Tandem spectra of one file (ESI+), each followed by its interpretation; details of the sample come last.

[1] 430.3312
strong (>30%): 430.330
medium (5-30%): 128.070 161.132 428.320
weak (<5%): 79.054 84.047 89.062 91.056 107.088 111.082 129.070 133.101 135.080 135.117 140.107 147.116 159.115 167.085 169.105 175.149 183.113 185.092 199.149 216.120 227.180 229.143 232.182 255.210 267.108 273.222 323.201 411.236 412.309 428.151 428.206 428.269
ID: Low-mass fragments fit 135.117 C10H15+, 133.101 C10H13+, 129.070 C10H9+, 79.054 C6H7+. RT = 3.0 min

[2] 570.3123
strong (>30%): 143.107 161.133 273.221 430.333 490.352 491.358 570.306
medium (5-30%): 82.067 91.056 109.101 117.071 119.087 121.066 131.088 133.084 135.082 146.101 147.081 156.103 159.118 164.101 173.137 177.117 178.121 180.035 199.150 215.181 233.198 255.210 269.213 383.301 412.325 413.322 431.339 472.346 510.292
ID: Likely formula C29H47NO8S ([M+H]+, ion C29H48NO8S+). RT = 3.0 min

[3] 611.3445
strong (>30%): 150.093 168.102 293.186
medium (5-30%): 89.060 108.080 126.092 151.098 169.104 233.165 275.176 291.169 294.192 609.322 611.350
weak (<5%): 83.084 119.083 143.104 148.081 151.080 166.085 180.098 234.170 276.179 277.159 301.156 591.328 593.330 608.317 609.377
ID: Likely formula C33H46N4O7 ([M+H]+, ion C33H47N4O7+). This scan alone may not settle the call. RT = 3.0 min.
Peak assignments: 611.350 precursor; 293.186 C16H25N2O3+; 275.176 C16H23N2O2+; 233.165 C14H21N2O+; 168.102 C9H14NO2+; 126.092 C7H12NO+; 108.080 C7H10N+

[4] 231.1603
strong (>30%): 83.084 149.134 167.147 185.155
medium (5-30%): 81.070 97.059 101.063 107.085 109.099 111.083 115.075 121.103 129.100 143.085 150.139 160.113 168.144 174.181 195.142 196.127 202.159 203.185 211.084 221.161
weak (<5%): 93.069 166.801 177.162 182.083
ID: Likely formula C12H22O4 ([M+H]+, ion C12H23O4+). RT = 3.1 min

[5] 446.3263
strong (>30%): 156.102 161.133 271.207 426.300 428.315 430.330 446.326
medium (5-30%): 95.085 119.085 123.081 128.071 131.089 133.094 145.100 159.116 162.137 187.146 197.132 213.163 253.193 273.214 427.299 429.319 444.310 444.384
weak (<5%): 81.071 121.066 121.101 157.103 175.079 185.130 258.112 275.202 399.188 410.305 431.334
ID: Ion formula C27H44NO4+; adduct and structure open. RT = 3.2 min

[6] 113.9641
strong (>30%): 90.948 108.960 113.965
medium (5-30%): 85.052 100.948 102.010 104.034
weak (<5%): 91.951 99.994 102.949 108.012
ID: Reads as inorganic or metal-containing ion. RT = 3.3 min

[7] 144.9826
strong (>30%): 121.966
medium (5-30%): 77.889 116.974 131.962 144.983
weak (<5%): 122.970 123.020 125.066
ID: Reads as inorganic or metal-containing ion. RT = 3.8 min

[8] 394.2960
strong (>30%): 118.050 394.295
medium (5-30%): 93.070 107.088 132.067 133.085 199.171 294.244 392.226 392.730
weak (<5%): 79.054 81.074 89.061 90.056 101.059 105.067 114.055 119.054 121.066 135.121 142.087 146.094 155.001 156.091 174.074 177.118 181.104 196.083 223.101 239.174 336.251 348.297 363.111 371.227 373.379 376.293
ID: Tentative composition C23H40NO4+. RT = 3.9 min.
Peak assignments: 394.295 precursor; 294.244 C18H32NO2+; 199.171 C12H23O2+; 142.087 C7H12NO2+; 132.067 C5H10NO3+; 121.066 C8H9O+; 118.050 C4H8NO3+; 114.055 C5H8NO2+; 101.059 C5H9O2+; 93.070 C7H9+; 90.056 C3H8NO2+; 79.054 C6H7+

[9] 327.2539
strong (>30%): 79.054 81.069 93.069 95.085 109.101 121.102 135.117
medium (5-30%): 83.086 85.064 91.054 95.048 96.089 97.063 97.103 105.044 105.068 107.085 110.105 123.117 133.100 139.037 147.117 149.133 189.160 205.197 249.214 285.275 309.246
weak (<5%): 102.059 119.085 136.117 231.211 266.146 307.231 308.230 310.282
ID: Likely formula C19H34O4 ([M+H]+, ion C19H35O4+). Likely class: Fatty Acyls. RT = 4.2 min.
Peak assignments: 231.211 C17H27+ (loss of C2H8O4); 149.133 C11H17+; 147.117 C11H15+; 135.117 C10H15+; 123.117 C9H15+; 121.102 C9H13+; 119.085 C9H11+; 109.101 C8H13+; 107.085 C8H11+; 95.085 C7H11+; 93.069 C7H9+; 91.054 C7H7+; 83.086 C6H11+; 81.069 C6H9+; 79.054 C6H7+
Ranked candidates for C19H34O4 [M+H]+: Avocadyne Acetate, C#CCCCCCCCCCCCC(O)CC(O)COC(C)=O: 0.30; 1,2-dihydroxyheptadec-16-yn-4-yl acetate, C#CCCCCCCCCCCCC(CC(O)CO)OC(C)=O: 0.05; none of these: 0.65

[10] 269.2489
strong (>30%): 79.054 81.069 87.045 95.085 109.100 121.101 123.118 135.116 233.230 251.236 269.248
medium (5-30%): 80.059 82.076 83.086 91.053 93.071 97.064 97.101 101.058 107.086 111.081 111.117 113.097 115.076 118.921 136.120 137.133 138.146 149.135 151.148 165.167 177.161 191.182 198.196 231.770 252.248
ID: Ion formula C17H33O2+; adduct and structure open. RT = 4.4 min.
Peak assignments: 269.248 precursor; 251.236 C17H31O+ (loss of H2O); 151.148 C11H19+; 137.133 C10H17+; 135.116 C10H15+; 121.101 C9H13+; 115.076 C6H11O2+; 113.097 C7H13O+; 111.117 C8H15+; 111.081 C7H11O+; 107.086 C8H11+; 97.101 C7H13+; 95.085 C7H11+; 87.045 C4H7O2+; 83.086 C6H11+; 79.054 C6H7+

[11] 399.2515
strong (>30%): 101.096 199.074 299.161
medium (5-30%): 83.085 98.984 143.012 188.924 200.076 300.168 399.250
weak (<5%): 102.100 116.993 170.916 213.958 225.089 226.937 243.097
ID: [M+H]+ of C18H39O7P; best candidate, uncertain: Tri(butoxyethyl)phosphate, CCCCOCCOP(=O)(OCCOCCCC)OCCOCCCC. Likely class: Organic phosphoric acids and derivatives. This scan alone may not settle the call. RT = 4.4 min.
Peak assignments: 399.250 precursor; 199.074 C6H16O5P+; 143.012 C2H8O5P+; 101.096 C6H13O+; 98.984 H4O4P+; 83.085 C6H11+
Ranked candidates for C18H39O7P [M+H]+: Tri(butoxyethyl)phosphate, CCCCOCCOP(=O)(OCCOCCCC)OCCOCCCC: 0.61; tris[1-(2-methylpropoxy)ethyl] phosphate, CC(C)COC(C)OP(=O)(OC(C)OCC(C)C)OC(C)OCC(C)C: 0.09; none of these: 0.30

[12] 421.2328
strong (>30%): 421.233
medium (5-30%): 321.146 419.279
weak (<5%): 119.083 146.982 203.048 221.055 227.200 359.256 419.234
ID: [M+Na]+ of C18H39O7P; best candidate, uncertain: Tri(butoxyethyl)phosphate, CCCCOCCOP(=O)(OCCOCCCC)OCCOCCCC. RT = 4.4 min.
Peak assignments: 421.233 precursor; 321.146 C12H27NaO6P+; 221.055 C6H15NaO5P+; 146.982 C2H5NaO4P+
Ranked candidates for C18H39O7P [M+Na]+: Tri(butoxyethyl)phosphate, CCCCOCCOP(=O)(OCCOCCCC)OCCOCCCC: 0.58; tris[2-(2-methylpropoxy)ethyl] phosphate, CC(C)COCCOP(=O)(OCCOCC(C)C)OCCOCC(C)C: 0.12; tris[2-[(2-methylpropan-2-yl)oxy]ethyl] phosphate, CC(C)(C)OCCOP(=O)(OCCOC(C)(C)C)OCCOC(C)(C)C: 0.07; none of these: 0.23

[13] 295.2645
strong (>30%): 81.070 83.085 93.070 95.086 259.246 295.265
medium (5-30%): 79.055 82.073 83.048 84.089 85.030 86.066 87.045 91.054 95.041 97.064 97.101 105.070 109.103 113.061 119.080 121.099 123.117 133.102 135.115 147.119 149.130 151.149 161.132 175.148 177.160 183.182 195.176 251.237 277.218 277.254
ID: Tentative composition C19H35O2+. This scan alone may not settle the call. RT = 4.7 min

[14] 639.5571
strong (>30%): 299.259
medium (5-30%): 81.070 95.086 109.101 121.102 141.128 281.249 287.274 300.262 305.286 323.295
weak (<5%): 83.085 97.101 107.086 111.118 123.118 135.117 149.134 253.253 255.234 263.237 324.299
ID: Ranked ion formulas (unconfirmed): C39H75O6+ 0.82. Top candidate: [M+H]+ of C39H74O6. Under C39H75O6+: main product ions: 323.295 C21H39O2+, 305.286 C21H37O+, 299.259 C18H35O3+, 287.274 C21H35+, 281.249 C18H33O2+, 141.128 C9H17O+, 135.117 C10H15+, 123.118 C9H15+, 121.102 C9H13+, 109.101 C8H13+, 97.101 C7H13+, 95.086 C7H11+, 83.085 C6H11+, 81.070 C6H9+. RT = 5.3 min

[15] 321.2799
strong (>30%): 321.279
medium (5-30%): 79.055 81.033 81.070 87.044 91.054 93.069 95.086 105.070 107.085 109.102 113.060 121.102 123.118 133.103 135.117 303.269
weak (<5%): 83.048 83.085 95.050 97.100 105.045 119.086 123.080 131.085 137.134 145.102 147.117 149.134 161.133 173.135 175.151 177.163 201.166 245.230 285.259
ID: A weak lead: FA 21:3, C21H36O2, [M+H]+. RT = 5.4 min.
Peak assignments: 321.279 precursor; 303.269 C21H35O+ (loss of H2O); 285.259 C21H33+ (loss of 2 H2O); 177.163 C13H21+; 161.133 C12H17+; 149.134 C11H17+; 147.117 C11H15+; 145.102 C11H13+; 135.117 C10H15+; 131.085 C10H11+; 123.118 C9H15+; 123.080 C8H11O+; 121.102 C9H13+; 119.086 C9H11+; 113.060 C6H9O2+; 109.102 C8H13+; 107.085 C8H11+; 105.070 C8H9+; 95.086 C7H11+; 95.050 C6H7O+; 93.069 C7H9+; 91.054 C7H7+; 87.044 C4H7O2+; 83.085 C6H11+; 81.070 C6H9+; 81.033 C5H5O+; 79.055 C6H7+

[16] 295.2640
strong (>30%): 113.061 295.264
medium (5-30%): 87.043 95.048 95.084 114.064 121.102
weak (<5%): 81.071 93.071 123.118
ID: Tentative composition C19H35O2+. The call may need more than this one scan. RT = 5.5 min.
Peak assignments: 295.264 precursor; 121.102 C9H13+; 113.061 C6H9O2+; 95.048 C6H7O+; 81.071 C6H9+

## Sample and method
Organism: Homo sapiens
Instrument: maXis
Study design: Fecal swab extracts from American Gut participants were profiled by untargeted LC-MS/MS. The design compares people who eat more than 30 types of plants per week with those who eat fewer than 10.
Material: feces (swab extract)
Extract: 90% ethanol-water
Project: AMG Veg 500 09222016
Repository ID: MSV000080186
